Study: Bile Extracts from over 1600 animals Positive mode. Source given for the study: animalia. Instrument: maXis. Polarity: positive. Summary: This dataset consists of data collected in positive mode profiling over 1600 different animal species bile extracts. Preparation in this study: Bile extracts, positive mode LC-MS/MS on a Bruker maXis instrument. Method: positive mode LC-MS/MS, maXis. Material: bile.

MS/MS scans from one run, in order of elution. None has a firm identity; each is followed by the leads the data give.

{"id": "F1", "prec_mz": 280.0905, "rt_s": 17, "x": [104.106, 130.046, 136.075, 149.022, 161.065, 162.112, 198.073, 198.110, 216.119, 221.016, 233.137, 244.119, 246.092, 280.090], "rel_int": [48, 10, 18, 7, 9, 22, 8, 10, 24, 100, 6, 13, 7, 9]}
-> [M+Na]+ of C8H20NO6P; best candidate, uncertain: Glycero-3-phosphocholine, C[N+](C)(C)CCOP(=O)([O-])OCC(O)CO.
Assigned peaks: 104.106 C5H14NO+ loss of C3H6NaO5P; 130.046 C3H9NNaO3+ loss of C5H11O3P; 136.075 C8H10NO+ loss of H10NaO5P; 162.112 C7H16NO3+ loss of CH4NaO3P; 198.110 C8H17NNaO3+ loss of H3O3P; 221.016 C5H11NaO6P+ loss of C3H9N; 280.090 C8H20NNaO6P+ (precursor)
Ranked candidates for C8H20NO6P [M+Na]+: Glycero-3-phosphocholine, C[N+](C)(C)CCOP(=O)([O-])OCC(O)CO, p=0.58; beta-glycerylphosphocholine, C[N+](C)(C)CCOP(=O)([O-])OC(CO)CO, p=0.13; not listed, p=0.29

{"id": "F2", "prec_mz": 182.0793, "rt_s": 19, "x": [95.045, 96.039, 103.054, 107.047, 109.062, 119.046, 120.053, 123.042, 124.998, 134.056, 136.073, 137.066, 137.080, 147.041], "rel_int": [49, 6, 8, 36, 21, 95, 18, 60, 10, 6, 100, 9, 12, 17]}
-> Composition C9H12NO3+; not identified further. A better scan would help confirm this. Some main peaks are unassigned, so the spectrum may be mixed.

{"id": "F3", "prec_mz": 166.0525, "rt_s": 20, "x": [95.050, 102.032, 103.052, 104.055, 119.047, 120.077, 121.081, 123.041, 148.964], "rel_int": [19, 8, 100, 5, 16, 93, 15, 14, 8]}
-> Best ion formula, uncertain: C5H12NO3S+. This ion alone may not settle the call. Some main peaks are unassigned, so the spectrum may be mixed.

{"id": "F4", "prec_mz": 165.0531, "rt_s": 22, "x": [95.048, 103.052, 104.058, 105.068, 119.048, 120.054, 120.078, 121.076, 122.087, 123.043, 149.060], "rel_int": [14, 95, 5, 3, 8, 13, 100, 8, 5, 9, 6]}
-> Best ion formula, uncertain: C9H9O3+. Some main peaks are unassigned, so the spectrum may be mixed.

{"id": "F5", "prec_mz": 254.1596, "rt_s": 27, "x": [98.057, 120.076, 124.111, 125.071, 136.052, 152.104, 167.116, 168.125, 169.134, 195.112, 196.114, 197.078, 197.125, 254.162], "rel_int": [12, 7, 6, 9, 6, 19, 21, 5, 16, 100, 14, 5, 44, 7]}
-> [M+H]+ of C11H19N5O2; a weak lead is Verpacamide A, NC(N)=NCCCC1NC(=O)C2CCCN2C1=O or something close to it.
Assigned peaks: 120.076 C3H10N3O2+ loss of C8H10N2; 124.111 C8H14N+ loss of C3H6N4O2; 125.071 C6H9N2O+ loss of C5H11N3O; 168.125 C7H14N5+ loss of C4H6O2; 169.134 C9H17N2O+ loss of C2H3N3O; 195.112 C10H15N2O2+ loss of CH5N3; 254.162 C11H20N5O2+ (precursor)
Ranked candidates for C11H19N5O2 [M+H]+: Verpacamide A, NC(N)=NCCCC1NC(=O)C2CCCN2C1=O, p=0.61; not listed, p=0.39

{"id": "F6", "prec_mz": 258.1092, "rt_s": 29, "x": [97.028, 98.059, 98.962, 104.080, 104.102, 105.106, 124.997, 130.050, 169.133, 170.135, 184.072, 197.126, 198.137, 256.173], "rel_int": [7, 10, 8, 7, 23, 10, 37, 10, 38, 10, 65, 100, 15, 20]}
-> Best ion formula, uncertain: C8H21NO6P+.

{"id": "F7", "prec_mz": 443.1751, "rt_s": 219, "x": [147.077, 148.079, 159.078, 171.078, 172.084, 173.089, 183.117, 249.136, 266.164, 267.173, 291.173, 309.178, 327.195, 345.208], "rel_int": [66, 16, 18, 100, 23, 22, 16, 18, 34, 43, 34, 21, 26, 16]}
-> Tentative formulas, best first: C22H27N4O4S+ 0.10.

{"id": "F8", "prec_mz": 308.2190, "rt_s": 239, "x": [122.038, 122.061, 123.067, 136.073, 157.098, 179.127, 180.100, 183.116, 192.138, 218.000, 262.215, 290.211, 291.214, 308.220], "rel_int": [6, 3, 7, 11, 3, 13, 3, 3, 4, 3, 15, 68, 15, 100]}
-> C18H30NO3+; most likely C18H29NO3 as [M+H]+. No structure assigned. A better scan would help confirm this.
Assigned peaks: 122.061 C7H8NO+ loss of C11H22O2; 180.100 C10H14NO2+ loss of C8H16O; 192.138 C12H18NO+ loss of C6H12O2; 262.215 C17H28NO+ loss of CH2O2; 290.211 C18H28NO2+ loss of H2O; 308.220 C18H30NO3+ (precursor)
Ranked candidates for C18H29NO3 [M+H]+: O=C(O)CC1(CN2CC3(CCCCC3)CC2=O)CCCCC1, p=0.25; not listed, p=0.75

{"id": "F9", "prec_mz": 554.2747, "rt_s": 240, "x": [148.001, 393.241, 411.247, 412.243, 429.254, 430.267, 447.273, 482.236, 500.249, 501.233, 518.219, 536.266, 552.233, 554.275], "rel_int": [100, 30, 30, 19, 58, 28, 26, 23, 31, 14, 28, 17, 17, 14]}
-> C26H45NNaO8S+; most likely C26H45NO8S as [M+Na]+. No structure assigned. Likely class: Steroids and steroid derivatives.
Assigned peaks: 536.266 C26H43NNaO7S+ loss of H2O; 554.275 C26H45NNaO8S+ (precursor)

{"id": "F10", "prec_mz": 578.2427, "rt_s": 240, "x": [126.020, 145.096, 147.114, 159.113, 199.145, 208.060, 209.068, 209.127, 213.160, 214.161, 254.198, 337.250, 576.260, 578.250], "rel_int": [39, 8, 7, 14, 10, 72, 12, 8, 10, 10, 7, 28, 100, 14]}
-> Composition C26H44NO9S2+; not identified further. Likely class: Steroids and steroid derivatives.
Assigned peaks: 126.020 C5H4NO3+; 208.060 C10H10NO4+; 214.161 C12H24NS+; 337.250 C24H33O+; 578.250 C26H44NO9S2+ (precursor)

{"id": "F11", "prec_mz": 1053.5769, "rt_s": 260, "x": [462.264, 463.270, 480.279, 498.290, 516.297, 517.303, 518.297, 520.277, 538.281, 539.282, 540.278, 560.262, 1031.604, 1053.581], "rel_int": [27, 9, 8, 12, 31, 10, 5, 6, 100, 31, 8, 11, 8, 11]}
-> Composition C52H90N2NaO14S2+; not identified further. Some main peaks are unassigned, so the spectrum may be mixed.

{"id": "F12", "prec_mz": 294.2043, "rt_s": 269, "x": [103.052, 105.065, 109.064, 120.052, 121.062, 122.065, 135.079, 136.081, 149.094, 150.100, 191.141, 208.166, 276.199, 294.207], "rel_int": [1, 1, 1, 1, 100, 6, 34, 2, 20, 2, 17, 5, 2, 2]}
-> Composition C17H28NO3+; not identified further. A better scan would help confirm this. Some main peaks are unassigned, so the spectrum may be mixed.

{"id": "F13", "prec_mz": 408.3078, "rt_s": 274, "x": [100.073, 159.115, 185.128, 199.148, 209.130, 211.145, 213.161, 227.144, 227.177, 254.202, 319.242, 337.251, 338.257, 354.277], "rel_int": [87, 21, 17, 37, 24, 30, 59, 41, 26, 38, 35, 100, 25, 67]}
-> Best ion formula, uncertain: C24H42NO4+. A better scan would help confirm this.

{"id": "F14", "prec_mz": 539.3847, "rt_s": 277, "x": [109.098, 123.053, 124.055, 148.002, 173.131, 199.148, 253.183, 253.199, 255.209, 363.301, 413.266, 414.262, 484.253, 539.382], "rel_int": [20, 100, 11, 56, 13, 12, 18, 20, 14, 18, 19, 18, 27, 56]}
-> No confident match or formula.

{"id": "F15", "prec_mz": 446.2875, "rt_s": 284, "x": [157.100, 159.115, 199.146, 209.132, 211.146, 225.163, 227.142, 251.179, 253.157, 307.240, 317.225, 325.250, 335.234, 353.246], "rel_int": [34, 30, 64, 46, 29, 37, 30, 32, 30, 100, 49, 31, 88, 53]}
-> Best ion formula, uncertain: C26H40NO5+.
Assigned peaks: 157.100 C12H13+; 159.115 C12H15+; 199.146 C15H19+; 209.132 C16H17+; 211.146 C16H19+; 225.163 C17H21+; 227.142 C16H19O+; 251.179 C19H23+ loss of C7H17NO5; 253.157 C18H21O+ loss of C8H19NO4; 307.240 C23H31+ loss of C3H9NO5; 317.225 C24H29+ loss of C2H11NO5; 325.250 C23H33O+ loss of C3H7NO4; 335.234 C24H31O+ loss of C2H9NO4; 353.246 C24H33O2+ loss of C2H7NO3

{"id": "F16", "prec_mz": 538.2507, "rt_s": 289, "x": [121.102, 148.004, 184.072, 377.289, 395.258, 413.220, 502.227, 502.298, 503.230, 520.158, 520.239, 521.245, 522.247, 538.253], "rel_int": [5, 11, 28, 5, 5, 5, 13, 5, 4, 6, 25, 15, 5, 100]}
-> Neutral losses: H2O to 520.239. By mass alone: 121.102 C9H13+. Tentative formulas, best first: C27H35F3N3O5+ 0.11.

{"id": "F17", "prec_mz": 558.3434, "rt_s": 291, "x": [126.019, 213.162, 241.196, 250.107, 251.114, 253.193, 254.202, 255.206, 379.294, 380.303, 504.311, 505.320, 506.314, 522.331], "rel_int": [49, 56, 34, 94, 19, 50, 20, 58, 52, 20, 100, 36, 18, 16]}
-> [M+H]+ of C29H51NO7S; a weak lead is CC(CCCC(C)C1CCC2C3C(O)CC4CC(O)CCC4(C)C3CC(O)C12C)C(=O)NCCS(=O)(=O)O or something close to it. Likely class: Steroids and steroid derivatives.
Assigned peaks: 126.019 C5H4NO3+; 213.162 C16H21+; 241.196 C18H25+; 250.107 C13H16NO4+; 253.193 C19H25+; 380.303 C19H42NO6+ loss of C10H10OS; 504.311 C29H46NO4S+ loss of 3 H2O; 505.320 C26H49O7S+ loss of C3H3N
Ranked candidates for C29H51NO7S [M+H]+: CC(CCCC(C)C1CCC2C3C(O)CC4CC(O)CCC4(C)C3CC(O)C12C)C(=O)NCCS(=O)(=O)O, p=0.27; CC(CCCC(C)C1C(O)CC2C3C(O)CC4CC(O)CCC4(C)C3CCC21C)C(=O)NCCS(=O)(=O)O (in silico), p=0.06; CC(CCCC(C)C1CCC2C3C(O)CC4CC(O)CC(O)C4(C)C3CCC12C)C(=O)NCCS(=O)(=O)O, p=0.05; not listed, p=0.62

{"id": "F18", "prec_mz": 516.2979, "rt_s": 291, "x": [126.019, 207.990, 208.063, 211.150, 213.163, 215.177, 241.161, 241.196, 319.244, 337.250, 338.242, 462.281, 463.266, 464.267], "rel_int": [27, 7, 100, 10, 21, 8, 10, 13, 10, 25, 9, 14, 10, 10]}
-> [M+H]+ of C26H45NO7S; a weak lead is CC(CCC(=O)NCCS(=O)(=O)O)C1C(O)CC2C3C(O)CC4CC(O)CCC4(C)C3CCC21C or something close to it. Likely class: Steroids and steroid derivatives.
Assigned peaks: 126.019 C5H4NO3+; 207.990 C5H6NO6S+; 208.063 C7H14NO4S+; 211.150 C13H23S+; 213.163 C16H21+; 215.177 C16H23+; 241.161 C14H25OS+; 337.250 C24H33O+ loss of C2H13NO6S; 462.281 C26H40NO6+ loss of H6OS; 464.267 C22H42NO7S+ loss of C4H4
Ranked candidates for C26H45NO7S [M+H]+: CC(CCC(=O)NCCS(=O)(=O)O)C1CCC2C3(O)CCC4CC(O)CCC4(C)C3CC(O)C12C, p=0.10; Taurocholic acid, CC(CCC(=O)NCCS(=O)(=O)O)C1CCC2C3C(O)CC4CC(O)CCC4(C)C3CC(O)C12C, p=0.05; CC(CCC(=O)NCCS(=O)(=O)O)C1C(O)CC2C3C(O)CC4CC(O)CCC4(C)C3CCC21C, p=0.05; not listed, p=0.80

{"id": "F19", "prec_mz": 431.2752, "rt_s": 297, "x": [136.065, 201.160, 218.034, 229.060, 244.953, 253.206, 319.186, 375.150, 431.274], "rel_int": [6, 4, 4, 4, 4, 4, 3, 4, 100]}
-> Best ion formula, uncertain: C24H40NaO5+. A better scan would help confirm this.

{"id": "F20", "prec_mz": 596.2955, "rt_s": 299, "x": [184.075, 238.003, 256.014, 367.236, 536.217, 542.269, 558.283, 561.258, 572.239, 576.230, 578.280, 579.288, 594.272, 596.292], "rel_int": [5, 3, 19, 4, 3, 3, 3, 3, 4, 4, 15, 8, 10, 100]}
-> Neutral losses: H2O + NH3 to 561.258, 3 H2O to 542.269.

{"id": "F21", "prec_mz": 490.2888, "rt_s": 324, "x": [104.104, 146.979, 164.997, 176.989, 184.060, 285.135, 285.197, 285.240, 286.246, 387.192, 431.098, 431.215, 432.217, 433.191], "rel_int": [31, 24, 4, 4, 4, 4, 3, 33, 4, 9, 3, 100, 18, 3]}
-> Tentatively the lipid LPC 14:0 (C22H46NO7P, [M+Na]+).
Assigned peaks: 184.060 C8H10NO4+; 285.240 C17H33O3+; 387.192 C17H33NaO6P+ loss of C5H13NO; 431.215 C19H37NaO7P+ loss of C3H9N

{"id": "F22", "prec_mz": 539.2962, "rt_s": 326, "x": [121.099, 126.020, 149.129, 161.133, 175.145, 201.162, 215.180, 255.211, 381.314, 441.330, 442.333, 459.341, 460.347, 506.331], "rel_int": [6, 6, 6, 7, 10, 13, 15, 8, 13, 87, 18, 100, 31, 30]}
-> C27H48NaO7S+; most likely C27H48O7S as [M+Na]+. No structure assigned.
Assigned peaks: 161.133 C12H17+; 215.180 C16H23+; 255.211 C19H27+; 441.330 C27H46NaO3+ loss of H2O4S; 459.341 C27H48NaO4+ loss of SO3

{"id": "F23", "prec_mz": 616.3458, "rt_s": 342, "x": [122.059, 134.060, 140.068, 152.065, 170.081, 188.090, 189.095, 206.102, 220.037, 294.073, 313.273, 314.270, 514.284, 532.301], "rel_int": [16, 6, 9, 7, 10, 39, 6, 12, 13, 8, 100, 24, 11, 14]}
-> C27H55NO12P+; most likely C27H54NO12P as [M+H]+. No structure assigned. Likely class: Glycerophospholipids.
Assigned peaks: 122.059 C7H8NO+; 134.060 C8H8NO+; 170.081 C8H12NO3+; 188.090 C8H14NO4+; 206.102 C8H16NO5+; 220.037 C7H11NO5P+; 313.273 C19H37O3+; 314.270 C18H36NO3+; 532.301 C26H47NO8P+ loss of CH8O4
Ranked candidates for C27H54NO12P [M+H]+: CCCCCCCCCCCCCCCC(=O)OCC(O)COP(=O)(O)OCCNCC1(O)OCC(O)C(O)C1O, p=0.41; CCCCCCCCCCCCCCCC(=O)OC(CO)COP(=O)(O)OCCNCC1(O)OCC(O)C(O)C1O, p=0.13; not listed, p=0.46

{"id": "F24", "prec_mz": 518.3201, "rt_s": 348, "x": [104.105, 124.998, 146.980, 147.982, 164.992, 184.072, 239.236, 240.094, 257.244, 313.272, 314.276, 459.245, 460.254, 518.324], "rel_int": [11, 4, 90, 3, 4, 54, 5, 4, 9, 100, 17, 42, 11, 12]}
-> Tentatively the lipid LPC 16:0 (C24H50NO7P, [M+Na]+).
Assigned peaks: 164.992 C2H7NaO5P+; 239.236 C16H31O+; 313.272 C19H37O3+; 459.245 C21H41NaO7P+ loss of C3H9N; 518.324 C24H50NNaO7P+ (precursor)

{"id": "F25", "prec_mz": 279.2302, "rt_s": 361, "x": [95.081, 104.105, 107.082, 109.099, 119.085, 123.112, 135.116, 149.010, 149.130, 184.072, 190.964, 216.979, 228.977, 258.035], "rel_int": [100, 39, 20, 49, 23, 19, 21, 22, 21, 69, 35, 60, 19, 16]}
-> By mass alone: 119.085 C9H11+.

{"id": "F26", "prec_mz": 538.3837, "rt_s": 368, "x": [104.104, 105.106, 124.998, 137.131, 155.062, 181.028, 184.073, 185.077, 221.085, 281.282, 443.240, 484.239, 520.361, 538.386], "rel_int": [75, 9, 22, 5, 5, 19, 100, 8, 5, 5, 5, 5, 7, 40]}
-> Tentatively the lipid LPC 19:0 (C27H56NO7P, [M+H]+).
Assigned peaks: 124.998 C2H6O4P+; 184.073 C5H15NO4P+; 281.282 C19H37O+; 538.386 C27H57NO7P+ (precursor)

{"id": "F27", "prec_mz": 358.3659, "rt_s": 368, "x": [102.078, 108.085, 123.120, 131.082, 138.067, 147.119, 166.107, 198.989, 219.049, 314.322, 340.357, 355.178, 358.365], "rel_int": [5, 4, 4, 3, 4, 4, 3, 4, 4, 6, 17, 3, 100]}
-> Best ion formula, uncertain: C22H48NO2+.

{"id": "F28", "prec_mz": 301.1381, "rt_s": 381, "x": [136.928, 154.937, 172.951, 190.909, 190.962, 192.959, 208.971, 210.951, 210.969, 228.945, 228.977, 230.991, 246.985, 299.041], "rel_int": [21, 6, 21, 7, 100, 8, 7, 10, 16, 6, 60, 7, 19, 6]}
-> Best ion formula, uncertain: C16H22NaO4+. This ion alone may not settle the call. Some main peaks are unassigned, so the spectrum may be mixed.

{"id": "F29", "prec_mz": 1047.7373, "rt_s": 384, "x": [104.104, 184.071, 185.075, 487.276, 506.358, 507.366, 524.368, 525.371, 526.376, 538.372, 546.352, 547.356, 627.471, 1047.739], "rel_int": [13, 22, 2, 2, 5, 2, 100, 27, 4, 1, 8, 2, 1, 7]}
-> Composition C52H109N2O14P2+; not identified further. Some main peaks are unassigned, so the spectrum may be mixed.
